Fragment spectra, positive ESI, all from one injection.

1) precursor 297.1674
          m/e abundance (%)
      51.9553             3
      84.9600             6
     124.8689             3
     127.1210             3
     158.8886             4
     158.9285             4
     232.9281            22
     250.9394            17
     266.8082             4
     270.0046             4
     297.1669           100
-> Likely inorganic or metal-containing ion. Observed at 3.6 min.

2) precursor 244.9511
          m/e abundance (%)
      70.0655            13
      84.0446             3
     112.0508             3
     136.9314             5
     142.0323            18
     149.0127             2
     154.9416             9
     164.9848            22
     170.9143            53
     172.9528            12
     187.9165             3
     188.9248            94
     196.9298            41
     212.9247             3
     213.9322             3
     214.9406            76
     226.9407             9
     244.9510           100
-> Likely inorganic or metal-containing ion. Observed at 0.3 min.

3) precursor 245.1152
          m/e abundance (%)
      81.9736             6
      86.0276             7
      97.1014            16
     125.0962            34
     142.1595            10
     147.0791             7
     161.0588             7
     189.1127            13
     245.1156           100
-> Small ions: 125.0962 C8H13O+, 97.1014 C7H13+. Observed at 4.4 min.

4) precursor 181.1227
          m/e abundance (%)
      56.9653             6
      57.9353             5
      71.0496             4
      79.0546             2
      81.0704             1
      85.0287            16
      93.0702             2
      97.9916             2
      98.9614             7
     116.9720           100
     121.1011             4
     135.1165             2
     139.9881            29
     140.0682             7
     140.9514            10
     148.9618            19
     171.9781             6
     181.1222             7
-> Ion formula probably C11H17O2+. The call may need more than this one scan. Much of the strong signal is not assigned to this ion. Observed at 3.6 min.

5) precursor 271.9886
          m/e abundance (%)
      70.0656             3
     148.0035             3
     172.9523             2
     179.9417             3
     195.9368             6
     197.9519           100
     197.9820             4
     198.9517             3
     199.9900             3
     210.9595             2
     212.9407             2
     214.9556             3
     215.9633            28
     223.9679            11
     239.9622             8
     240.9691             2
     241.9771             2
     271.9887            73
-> Likely inorganic or metal-containing ion. Observed at 0.3 min.

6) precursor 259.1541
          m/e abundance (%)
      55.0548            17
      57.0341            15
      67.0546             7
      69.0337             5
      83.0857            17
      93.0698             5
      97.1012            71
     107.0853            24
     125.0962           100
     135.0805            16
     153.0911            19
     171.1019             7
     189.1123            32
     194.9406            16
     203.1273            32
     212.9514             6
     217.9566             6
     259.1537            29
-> C13H23O5+; most likely C13H22O5 as [M+H]+. No structure assigned. Observed at 3.7 min.
Peak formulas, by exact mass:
55.0548 C4H7+
57.0341 C3H5O+
67.0546 C5H7+
69.0337 C4H5O+
83.0857 C6H11+
93.0698 C7H9+
97.1012 C7H13+
107.0853 C8H11+
125.0962 C8H13O+
135.0805 C9H11O+
153.0911 C9H13O2+
171.1019 C9H15O3+ (C4H8O2 lost)
189.1123 C9H17O4+ (C4H6O lost)
203.1273 C10H19O4+ (C3H4O lost)
259.1537 C13H23O5+ (precursor)
Candidates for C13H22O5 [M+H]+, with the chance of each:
COC(=O)CCCCCCCC(=O)OCC1CO1 (in silico) (5%)
9-[(3-methyloxiran-2-yl)methoxy]-9-oxononanoic acid, CC1OC1COC(=O)CCCCCCCC(=O)O (4%)
10-(oxiran-2-ylmethoxy)-10-oxodecanoic acid, O=C(O)CCCCCCCCC(=O)OCC1CO1 (3%)
none of these (88%)

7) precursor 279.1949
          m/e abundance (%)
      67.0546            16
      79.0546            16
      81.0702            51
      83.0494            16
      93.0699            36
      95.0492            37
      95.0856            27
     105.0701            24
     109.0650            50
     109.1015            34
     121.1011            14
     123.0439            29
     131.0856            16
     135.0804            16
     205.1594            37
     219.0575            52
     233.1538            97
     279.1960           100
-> Ion formula probably C17H27O3+. Another ion of the same compound would help confirm this. Observed at 4.8 min.
Peak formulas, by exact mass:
67.0546 C5H7+
79.0546 C6H7+
81.0702 C6H9+
83.0494 C5H7O+
93.0699 C7H9+
95.0492 C6H7O+
95.0856 C7H11+
105.0701 C8H9+
109.0650 C7H9O+
109.1015 C8H13+
121.1011 C9H13+
123.0439 C7H7O2+
131.0856 C10H11+
135.0804 C9H11O+
205.1594 C14H21O+ (C3H6O2 lost)
233.1538 C15H21O2+ (C2H6O lost)
279.1960 C17H27O3+ (precursor)

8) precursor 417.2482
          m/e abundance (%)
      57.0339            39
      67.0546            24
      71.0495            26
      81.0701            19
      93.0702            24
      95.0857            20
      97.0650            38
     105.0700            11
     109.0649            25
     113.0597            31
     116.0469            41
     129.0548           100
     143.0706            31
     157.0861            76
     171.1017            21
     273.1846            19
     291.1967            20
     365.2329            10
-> Ion formula probably C21H37O8+. Observed at 4.4 min.
Peak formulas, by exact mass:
57.0339 C3H5O+
67.0546 C5H7+
71.0495 C4H7O+
81.0701 C6H9+
93.0702 C7H9+
95.0857 C7H11+
97.0650 C6H9O+
105.0700 C8H9+
109.0649 C7H9O+
113.0597 C6H9O2+
129.0548 C6H9O3+
143.0706 C7H11O3+
157.0861 C8H13O3+
171.1017 C9H15O3+
273.1846 C18H25O2+
291.1967 C18H27O3+

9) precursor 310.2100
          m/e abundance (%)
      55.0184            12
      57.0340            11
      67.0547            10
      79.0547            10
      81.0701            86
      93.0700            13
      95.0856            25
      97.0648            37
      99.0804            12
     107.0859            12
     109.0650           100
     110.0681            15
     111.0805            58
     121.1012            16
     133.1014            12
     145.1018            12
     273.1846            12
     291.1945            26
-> Small ions: 111.0805 C7H11O+, 109.0650 C7H9O+, 107.0859 C8H11+, 99.0804 C6H11O+, 97.0648 C6H9O+, 95.0856 C7H11+, 93.0700 C7H9+, 81.0701 C6H9+, 79.0547 C6H7+, 67.0547 C5H7+, 57.0340 C3H5O+, 55.0184 C3H3O+. Observed at 4.8 min.

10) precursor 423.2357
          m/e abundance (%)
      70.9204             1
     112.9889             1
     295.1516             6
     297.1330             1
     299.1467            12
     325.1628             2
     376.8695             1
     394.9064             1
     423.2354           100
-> Ion formula probably C21H36NaO7+. Observed at 4.3 min.
Peak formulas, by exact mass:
295.1516 C14H24NaO5+
297.1330 C15H21O6+
299.1467 C13H24NaO6+
325.1628 C15H26NaO6+ (C6H10O lost)
423.2354 C21H36NaO7+ (precursor)

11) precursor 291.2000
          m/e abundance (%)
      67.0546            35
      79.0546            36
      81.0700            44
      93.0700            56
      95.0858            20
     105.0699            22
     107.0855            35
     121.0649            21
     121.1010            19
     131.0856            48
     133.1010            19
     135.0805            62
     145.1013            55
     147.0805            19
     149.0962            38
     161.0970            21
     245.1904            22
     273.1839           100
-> Small ions: 81.0700 C6H9+, 79.0546 C6H7+, 67.0546 C5H7+. Observed at 4.7 min.

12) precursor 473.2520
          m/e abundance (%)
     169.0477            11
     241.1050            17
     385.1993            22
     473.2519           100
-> Ion formula probably C25H38NaO7+. Observed at 4.7 min.
Peak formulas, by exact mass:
169.0477 C6H10NaO4+
241.1050 C10H18NaO5+
385.1993 C21H30NaO5+ (C4H8O2 lost)
473.2519 C25H38NaO7+ (precursor)
Candidates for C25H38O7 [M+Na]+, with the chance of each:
CCCC(=O)OC1CC2C(C)(C)CCCC2(C)C2CCC(C(=O)OC)C3C(=O)OC(O)C132 (11%)
CCCC(=O)OC1C2C(C)(C)CCCC2(C)C2CCC(C(=O)OC)C3C(=O)OCC32C1O (5%)
CCCC(=O)OC1C(O)C2C(C)(C)CCCC2(C)C2CCC(C(=O)OC)C3C(=O)OCC132 (5%)
none of these (79%)

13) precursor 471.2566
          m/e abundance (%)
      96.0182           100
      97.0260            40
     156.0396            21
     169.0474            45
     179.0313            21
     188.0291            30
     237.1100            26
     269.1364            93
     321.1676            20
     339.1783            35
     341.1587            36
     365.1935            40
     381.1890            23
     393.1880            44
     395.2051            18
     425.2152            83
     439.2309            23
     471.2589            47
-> Ranked ion formulas (unconfirmed): C22H40NaO9+, score 0.29. Mass differences fit CH4O to 439.2309, C2H6O to 425.2152. Observed at 4.1 min.

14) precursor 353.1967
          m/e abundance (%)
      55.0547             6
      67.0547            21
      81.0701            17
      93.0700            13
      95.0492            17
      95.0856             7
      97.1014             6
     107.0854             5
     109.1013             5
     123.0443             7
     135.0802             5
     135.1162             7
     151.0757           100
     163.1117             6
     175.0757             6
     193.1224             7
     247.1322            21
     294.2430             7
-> Ion formula probably C19H29O6+. Observed at 4.6 min.
Peak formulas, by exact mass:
55.0547 C4H7+
67.0547 C5H7+
81.0701 C6H9+
93.0700 C7H9+
95.0492 C6H7O+
95.0856 C7H11+
97.1014 C7H13+
107.0854 C8H11+
109.1013 C8H13+
123.0443 C7H7O2+
135.0802 C9H11O+
135.1162 C10H15+
151.0757 C9H11O2+
163.1117 C11H15O+
175.0757 C11H11O2+
193.1224 C12H17O2+
247.1322 C15H19O3+

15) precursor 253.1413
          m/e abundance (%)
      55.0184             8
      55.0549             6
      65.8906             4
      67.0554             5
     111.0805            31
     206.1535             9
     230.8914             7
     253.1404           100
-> C12H22NaO4+; most likely C12H22O4 as [M+Na]+. No structure assigned. Observed at 4.3 min.
Peak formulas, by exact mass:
55.0184 C3H3O+
55.0549 C4H7+
111.0805 C7H11O+
253.1404 C12H22NaO4+ (precursor)

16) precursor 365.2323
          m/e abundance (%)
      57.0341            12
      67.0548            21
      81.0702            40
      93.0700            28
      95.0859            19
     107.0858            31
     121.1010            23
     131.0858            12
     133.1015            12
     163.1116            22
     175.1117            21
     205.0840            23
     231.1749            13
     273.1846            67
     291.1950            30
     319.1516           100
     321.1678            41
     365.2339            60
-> Ion formula probably C21H33O5+. Observed at 4.1 min.
Peak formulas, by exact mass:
57.0341 C3H5O+
67.0548 C5H7+
81.0702 C6H9+
93.0700 C7H9+
95.0859 C7H11+
107.0858 C8H11+
121.1010 C9H13+
131.0858 C10H11+
133.1015 C10H13+
163.1116 C11H15O+
175.1117 C12H15O+
231.1749 C16H23O+
273.1846 C18H25O2+ (C3H8O3 lost)
291.1950 C18H27O3+ (C3H6O2 lost)
365.2339 C21H33O5+ (precursor)

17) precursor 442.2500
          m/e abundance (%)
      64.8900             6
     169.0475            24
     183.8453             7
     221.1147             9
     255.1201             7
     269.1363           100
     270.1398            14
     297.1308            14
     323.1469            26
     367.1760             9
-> Ion formula probably C21H38NaO8+. What was isolated is the M+1 isotope of that ion. Observed at 4.8 min.

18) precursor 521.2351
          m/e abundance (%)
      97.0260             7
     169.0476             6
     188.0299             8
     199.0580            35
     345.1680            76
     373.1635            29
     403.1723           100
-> Ranked ion formulas (unconfirmed): C25H38NaO10+, score 0.36. Observed at 4.5 min.

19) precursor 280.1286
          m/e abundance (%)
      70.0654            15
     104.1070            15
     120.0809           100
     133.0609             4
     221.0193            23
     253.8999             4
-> Likely Phe-Gly-Gly, NC(Cc1ccccc1)C(=O)NCC(=O)NCC(=O)O or a close isomer (C13H17N3O4, [M+H]+). Observed at 0.5 min.
Peak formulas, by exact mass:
70.0654 C4H8N+
104.1070 C5H14NO+
120.0809 C8H10N+
133.0609 C4H9N2O3+
Candidates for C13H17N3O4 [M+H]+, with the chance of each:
Phe-Gly-Gly, NC(Cc1ccccc1)C(=O)NCC(=O)NCC(=O)O (76%)
none of these (24%)

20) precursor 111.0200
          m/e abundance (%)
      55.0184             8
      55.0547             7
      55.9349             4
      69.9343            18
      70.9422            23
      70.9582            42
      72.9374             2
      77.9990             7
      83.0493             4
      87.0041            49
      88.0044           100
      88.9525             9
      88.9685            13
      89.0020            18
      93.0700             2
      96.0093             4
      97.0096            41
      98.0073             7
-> Small ions: 55.0184 C3H3O+. Observed at 4.7 min.

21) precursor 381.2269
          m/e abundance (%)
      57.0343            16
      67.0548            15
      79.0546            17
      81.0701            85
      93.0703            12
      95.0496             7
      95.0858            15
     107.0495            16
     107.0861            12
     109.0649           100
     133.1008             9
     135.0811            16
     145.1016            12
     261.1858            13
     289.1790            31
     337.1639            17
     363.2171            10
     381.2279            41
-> Ion formula probably C21H33O6+. Observed at 4.5 min.
Peak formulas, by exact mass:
57.0343 C3H5O+
67.0548 C5H7+
79.0546 C6H7+
81.0701 C6H9+
93.0703 C7H9+
95.0496 C6H7O+
95.0858 C7H11+
107.0495 C7H7O+
107.0861 C8H11+
109.0649 C7H9O+
133.1008 C10H13+
135.0811 C9H11O+
145.1016 C11H13+
261.1858 C17H25O2+
337.1639 C18H25O6+ (C3H8 lost)
363.2171 C21H31O5+ (H2O lost)
381.2279 C21H33O6+ (precursor)

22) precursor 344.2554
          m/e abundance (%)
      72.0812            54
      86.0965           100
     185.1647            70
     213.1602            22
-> [M+H]+ of C17H33N3O4; a weak lead is Val-Leu-Ile, CCC(C)C(NC(=O)C(CC(C)C)NC(=O)C(N)C(C)C)C(=O)O or something close to it. Class: Polypeptides. Observed at 2.9 min.
Peak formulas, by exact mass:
72.0812 C4H10N+
86.0965 C5H12N+
185.1647 C10H21N2O+
213.1602 C11H21N2O2+
Candidates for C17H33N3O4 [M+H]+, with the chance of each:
Val-Ile-Ile, CCC(C)C(NC(=O)C(NC(=O)C(N)C(C)C)C(C)CC)C(=O)O (6%)
Val-Ile-Leu, CCC(C)C(NC(=O)C(N)C(C)C)C(=O)NC(CC(C)C)C(=O)O (4%)
Val-Leu-Ile, CCC(C)C(NC(=O)C(CC(C)C)NC(=O)C(N)C(C)C)C(=O)O (3%)
none of these (87%)

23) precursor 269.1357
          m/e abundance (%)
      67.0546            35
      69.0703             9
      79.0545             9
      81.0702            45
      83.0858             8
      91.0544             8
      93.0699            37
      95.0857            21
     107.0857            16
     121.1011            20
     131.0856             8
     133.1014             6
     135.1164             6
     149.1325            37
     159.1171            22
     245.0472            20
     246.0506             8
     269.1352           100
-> Ranked ion formulas (unconfirmed): C18H21S+, score 0.18. Small ions: 159.1171 C12H15+, 133.1014 C10H13+, 131.0856 C10H11+, 107.0857 C8H11+, 95.0857 C7H11+, 93.0699 C7H9+, 91.0544 C7H7+, 83.0858 C6H11+, 81.0702 C6H9+, 79.0545 C6H7+, 69.0703 C5H9+, 67.0546 C5H7+. Possible markers: 91.0544 (benzyl or tropylium). Observed at 4.4 min.

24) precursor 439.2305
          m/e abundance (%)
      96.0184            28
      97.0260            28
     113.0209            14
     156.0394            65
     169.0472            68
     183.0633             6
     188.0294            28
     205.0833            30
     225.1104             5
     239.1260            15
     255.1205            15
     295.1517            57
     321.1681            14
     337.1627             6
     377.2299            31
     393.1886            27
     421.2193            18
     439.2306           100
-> C21H36NaO8+; most likely C21H36O8 as [M+Na]+. No structure assigned. Observed at 4.1 min.
Peak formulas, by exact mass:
97.0260 C3H6NaO2+
113.0209 C3H6NaO3+
169.0472 C6H10NaO4+
183.0633 C7H12NaO4+
205.0833 C10H14NaO3+
225.1104 C10H18NaO4+
239.1260 C11H20NaO4+
255.1205 C11H20NaO5+
295.1517 C14H24NaO5+
321.1681 C16H26NaO5+
337.1627 C16H26NaO6+
377.2299 C20H34NaO5+ (CH2O3 lost)
393.1886 C19H30NaO7+ (C2H6O lost)
421.2193 C21H34NaO7+ (H2O lost)
439.2306 C21H36NaO8+ (precursor)

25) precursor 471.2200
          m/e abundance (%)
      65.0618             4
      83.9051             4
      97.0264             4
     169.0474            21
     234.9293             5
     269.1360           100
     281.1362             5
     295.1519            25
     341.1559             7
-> Ranked ion formulas (unconfirmed): C21H36NaO10+, score 0.62. The first would be C21H36O10 as [M+Na]+. Assuming C21H36NaO10+: fragments: 295.1519 C14H24NaO5+, 281.1362 C13H22NaO5+, 269.1360 C12H22NaO5+, 169.0474 C6H10NaO4+, 97.0264 C3H6NaO2+. Observed at 4.5 min.

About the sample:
Source: Mus musculus
MS platform: Q Exactive
Preparation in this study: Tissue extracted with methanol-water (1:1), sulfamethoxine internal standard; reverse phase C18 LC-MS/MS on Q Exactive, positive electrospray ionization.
Sex: female
Material: uterus
Extract: methanol-water (1:1)
Method: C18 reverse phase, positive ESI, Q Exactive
Project: ABX 3D Mouse Plates 17-21
Keywords: Antibiotics, mouse models
Repository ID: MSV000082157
